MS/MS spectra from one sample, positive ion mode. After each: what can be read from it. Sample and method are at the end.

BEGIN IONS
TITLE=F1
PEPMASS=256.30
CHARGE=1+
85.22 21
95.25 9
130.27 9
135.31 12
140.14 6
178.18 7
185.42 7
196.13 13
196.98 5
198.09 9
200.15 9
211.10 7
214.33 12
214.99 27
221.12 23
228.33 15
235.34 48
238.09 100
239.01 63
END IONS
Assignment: Ion formula probably C17H38N+. This scan alone may not settle the call. It comes off at 2232 s. Energy setting: 35.

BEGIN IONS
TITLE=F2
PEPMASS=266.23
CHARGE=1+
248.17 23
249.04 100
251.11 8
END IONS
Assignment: Ion formula probably C13H32NO4+. This spectrum alone may not be enough to confirm it. It comes off at 2233 s. Energy setting: 35.

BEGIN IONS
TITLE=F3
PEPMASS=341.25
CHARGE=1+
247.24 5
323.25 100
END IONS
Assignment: Ion formula probably C23H33O2+. This spectrum alone may not be enough to confirm it. It comes off at 2233 s. Energy setting: 35.

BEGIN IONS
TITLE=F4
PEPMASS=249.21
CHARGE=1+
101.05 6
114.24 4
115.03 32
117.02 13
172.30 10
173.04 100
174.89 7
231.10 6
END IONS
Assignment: Ion formula probably C13H29O4+. This spectrum alone may not be enough to confirm it. It comes off at 2235 s. Energy setting: 35.

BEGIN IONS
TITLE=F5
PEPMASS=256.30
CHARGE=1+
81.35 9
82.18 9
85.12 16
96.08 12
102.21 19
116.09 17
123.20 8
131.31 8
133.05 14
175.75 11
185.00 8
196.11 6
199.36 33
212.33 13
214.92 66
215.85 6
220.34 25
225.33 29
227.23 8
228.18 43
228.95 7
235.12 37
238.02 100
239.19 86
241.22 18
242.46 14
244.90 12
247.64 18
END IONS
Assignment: Ion formula probably C17H38N+. This scan alone may not settle the call. It comes off at 2236 s. Energy setting: 35.

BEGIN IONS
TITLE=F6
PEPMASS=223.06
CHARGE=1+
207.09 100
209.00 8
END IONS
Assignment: Reads as siloxane background ion. This scan alone may not settle the call. Estimated probability 0.93. It comes off at 2236 s. Energy setting: 35.

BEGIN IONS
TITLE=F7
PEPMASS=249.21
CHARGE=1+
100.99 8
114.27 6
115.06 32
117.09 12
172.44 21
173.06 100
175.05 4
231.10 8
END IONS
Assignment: Ion formula probably C13H29O4+. This spectrum alone may not be enough to confirm it. It comes off at 2237 s. Energy setting: 35.

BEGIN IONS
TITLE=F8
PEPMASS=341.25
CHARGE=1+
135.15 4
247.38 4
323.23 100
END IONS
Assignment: Ion formula probably C23H33O2+. This spectrum alone may not be enough to confirm it. It comes off at 2238 s. Energy setting: 35.

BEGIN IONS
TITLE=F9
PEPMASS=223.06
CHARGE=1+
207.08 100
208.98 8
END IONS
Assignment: Reads as siloxane background ion. This scan alone may not settle the call. Estimated probability 0.93. It comes off at 2239 s. Energy setting: 35.

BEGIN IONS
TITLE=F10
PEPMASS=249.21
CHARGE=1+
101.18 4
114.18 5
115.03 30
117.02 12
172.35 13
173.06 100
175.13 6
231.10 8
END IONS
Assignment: Ion formula probably C13H29O4+. This spectrum alone may not be enough to confirm it. It comes off at 2240 s. Energy setting: 35.

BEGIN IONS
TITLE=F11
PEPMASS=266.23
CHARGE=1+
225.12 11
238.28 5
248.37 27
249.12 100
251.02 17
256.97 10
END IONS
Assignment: Ion formula probably C13H32NO4+. This spectrum alone may not be enough to confirm it. It comes off at 2241 s. Energy setting: 35.

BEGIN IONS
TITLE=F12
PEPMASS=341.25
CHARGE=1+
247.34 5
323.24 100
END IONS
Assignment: Ion formula probably C23H33O2+. This spectrum alone may not be enough to confirm it. Estimated probability 0.74. It comes off at 2241 s. Energy setting: 35.

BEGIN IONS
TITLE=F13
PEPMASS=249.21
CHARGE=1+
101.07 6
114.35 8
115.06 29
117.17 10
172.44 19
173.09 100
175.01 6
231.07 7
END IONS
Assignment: Ion formula probably C13H29O4+. This spectrum alone may not be enough to confirm it. It comes off at 2243 s. Energy setting: 35.

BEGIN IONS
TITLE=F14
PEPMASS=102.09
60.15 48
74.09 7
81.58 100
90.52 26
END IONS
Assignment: Ion formula probably C5H12NO+. This scan alone may not settle the call. It comes off at 2243 s. Energy setting: 35.

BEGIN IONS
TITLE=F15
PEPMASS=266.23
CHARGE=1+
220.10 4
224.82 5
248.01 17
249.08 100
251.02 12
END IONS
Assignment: Ion formula probably C13H32NO4+. This spectrum alone may not be enough to confirm it. It comes off at 2243 s. Energy setting: 35.

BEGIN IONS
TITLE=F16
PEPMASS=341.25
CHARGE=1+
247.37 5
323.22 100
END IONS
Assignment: Ion formula probably C20H37O2S+. This scan alone may not settle the call. It comes off at 2244 s. Energy setting: 35.

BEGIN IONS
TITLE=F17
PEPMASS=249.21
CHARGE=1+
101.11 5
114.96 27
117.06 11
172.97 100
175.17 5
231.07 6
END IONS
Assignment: Ion formula probably C13H29O4+. This spectrum alone may not be enough to confirm it. It comes off at 2245 s. Energy setting: 35.

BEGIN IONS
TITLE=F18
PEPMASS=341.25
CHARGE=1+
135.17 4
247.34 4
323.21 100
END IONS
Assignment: Ion formula probably C20H37O2S+. This scan alone may not settle the call. It comes off at 2247 s. Energy setting: 35.

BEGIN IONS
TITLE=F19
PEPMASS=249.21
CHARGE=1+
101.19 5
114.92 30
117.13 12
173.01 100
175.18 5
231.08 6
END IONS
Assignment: Ion formula probably C13H29O4+. This spectrum alone may not be enough to confirm it. It comes off at 2248 s. Energy setting: 35.

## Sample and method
Listed for the study as a whole: Physcomitrium patens, blank sample
Mass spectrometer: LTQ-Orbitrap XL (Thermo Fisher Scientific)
This injection: strain: Gransden; tissue: gametophore; organism: Physcomitrium patens
Data set: Physcomitrella patens metabolite analysis using stable isotopes
